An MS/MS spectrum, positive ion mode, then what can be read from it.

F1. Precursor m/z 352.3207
strong (>30%): 352.3208 [C22H42NO2+ precursor]
medium (5-30%): 334.3103 [C22H40NO+ (H2O lost)]
weak (<5%): 72.0810 210.1853 [C13H24NO+] 226.1802 [C13H24NO2+] 335.3137
Annotation: Best ion formula, uncertain: C22H42NO2+. Collision energy 10.

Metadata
Study organism: Homo sapiens
Data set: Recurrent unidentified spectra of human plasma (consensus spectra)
